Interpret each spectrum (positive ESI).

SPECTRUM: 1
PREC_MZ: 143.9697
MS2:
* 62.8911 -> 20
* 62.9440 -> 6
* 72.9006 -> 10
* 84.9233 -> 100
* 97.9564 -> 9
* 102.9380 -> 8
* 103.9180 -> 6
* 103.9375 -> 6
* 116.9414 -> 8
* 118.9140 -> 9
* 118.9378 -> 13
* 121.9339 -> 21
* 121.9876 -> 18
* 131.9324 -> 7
Likely inorganic or metal-containing ion. (p = 0.80). Elutes at 12.3 min.

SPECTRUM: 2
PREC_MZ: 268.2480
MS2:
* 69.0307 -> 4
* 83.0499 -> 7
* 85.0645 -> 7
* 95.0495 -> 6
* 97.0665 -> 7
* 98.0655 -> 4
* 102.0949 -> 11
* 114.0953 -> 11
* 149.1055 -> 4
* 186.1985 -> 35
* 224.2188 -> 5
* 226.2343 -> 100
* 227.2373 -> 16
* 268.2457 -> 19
No formula scored well. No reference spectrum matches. Elutes at 12.2 min.

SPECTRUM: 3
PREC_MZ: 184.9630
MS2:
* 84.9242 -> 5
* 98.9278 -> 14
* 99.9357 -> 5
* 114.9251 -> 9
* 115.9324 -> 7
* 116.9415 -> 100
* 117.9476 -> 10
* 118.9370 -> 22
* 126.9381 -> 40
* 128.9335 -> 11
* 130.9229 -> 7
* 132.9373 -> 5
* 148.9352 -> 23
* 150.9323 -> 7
Likely inorganic or metal-containing ion. (p = 0.80). Elutes at 12.3 min.

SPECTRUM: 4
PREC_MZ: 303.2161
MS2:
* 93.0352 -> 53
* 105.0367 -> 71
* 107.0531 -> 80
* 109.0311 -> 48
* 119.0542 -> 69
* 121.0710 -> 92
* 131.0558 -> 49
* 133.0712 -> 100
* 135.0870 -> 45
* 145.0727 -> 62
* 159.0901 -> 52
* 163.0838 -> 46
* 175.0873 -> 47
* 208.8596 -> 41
No formula scored well. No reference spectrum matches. Elutes at 12.5 min.

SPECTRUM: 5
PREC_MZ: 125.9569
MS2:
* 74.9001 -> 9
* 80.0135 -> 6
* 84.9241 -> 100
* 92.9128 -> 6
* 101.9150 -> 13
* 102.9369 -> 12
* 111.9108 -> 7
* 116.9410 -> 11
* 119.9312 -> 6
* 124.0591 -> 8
Likely inorganic or metal-containing ion. (p = 0.80). Elutes at 12.3 min.

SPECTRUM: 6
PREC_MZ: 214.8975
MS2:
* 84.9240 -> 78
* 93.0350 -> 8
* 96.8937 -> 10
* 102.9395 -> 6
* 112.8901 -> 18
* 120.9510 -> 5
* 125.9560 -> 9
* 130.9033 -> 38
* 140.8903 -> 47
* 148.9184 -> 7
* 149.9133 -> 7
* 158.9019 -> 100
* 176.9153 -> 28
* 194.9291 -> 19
Likely inorganic or metal-containing ion. (p = 0.80). Elutes at 12.4 min.

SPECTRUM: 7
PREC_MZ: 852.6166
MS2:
* 85.0658 -> 6 (C5H9O+)
* 99.0827 -> 4
* 113.1008 -> 4
* 127.1198 -> 4
* 155.1533 -> 4
* 184.0513 -> 7
* 425.2939 -> 5
* 428.3091 -> 7
* 665.5887 -> 9 (C45H77O3+ (loss of C3H10NO6P))
* 666.5878 -> 4
* 667.6038 -> 100 (C45H79O3+ (loss of C3H8NO6P))
* 668.6075 -> 54
* 669.6081 -> 12
* 796.5217 -> 3
Tentative composition C48H87NO9P+. (p = 0.52). Elutes at 12.2 min.

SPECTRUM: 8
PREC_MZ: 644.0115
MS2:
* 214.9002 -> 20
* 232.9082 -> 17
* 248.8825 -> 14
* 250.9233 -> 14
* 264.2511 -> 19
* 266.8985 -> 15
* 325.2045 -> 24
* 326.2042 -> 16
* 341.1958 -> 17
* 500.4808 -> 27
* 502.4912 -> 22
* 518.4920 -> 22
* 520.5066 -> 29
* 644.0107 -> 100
Likely inorganic or metal-containing ion. A better scan would help confirm this. (p = 0.78). Elutes at 12.4 min.

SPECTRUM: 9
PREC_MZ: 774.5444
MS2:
* 120.9356 -> 29
* 145.9707 -> 9
* 163.9841 -> 61
* 184.0500 -> 19
* 307.2862 -> 20
* 463.2165 -> 25
* 611.5375 -> 9
* 633.5224 -> 44
* 634.5262 -> 19
* 731.5011 -> 100 (C41H73NaO7P+ (loss of C2H5N))
* 732.5054 -> 48
* 733.5090 -> 14
* 772.5717 -> 12
* 774.5451 -> 94 (C43H78NNaO7P+ (precursor))
Tentatively the lipid PE O-38:5 (C43H78NO7P, [M+Na]+). This ion alone may not settle the call. (p = 0.59). Elutes at 12.2 min.

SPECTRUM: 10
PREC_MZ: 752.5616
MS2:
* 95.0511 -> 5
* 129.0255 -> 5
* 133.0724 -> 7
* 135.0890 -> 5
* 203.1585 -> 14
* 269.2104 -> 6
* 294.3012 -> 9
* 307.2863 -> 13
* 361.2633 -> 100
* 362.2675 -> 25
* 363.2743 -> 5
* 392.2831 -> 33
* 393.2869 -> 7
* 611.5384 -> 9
Tentative composition C43H79NO7P+. A better scan would help confirm this. Elutes at 12.2 min.

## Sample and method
Organism or sample type: Sarcophyton glaucum
Mass spectrometer: maXis
Preparation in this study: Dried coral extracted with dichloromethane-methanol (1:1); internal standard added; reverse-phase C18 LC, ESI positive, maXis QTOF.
Extract: dichloromethane-methanol (1:1)
Latitude and longitude as deposited: 7.08 N, 134.26 E
Method: C18 reverse phase, ESI positive, maXis
Genotype: clade F
Material: soft coral tissue, dried
Data set: Sarcophyton coral samples from Palau
Tags: coral
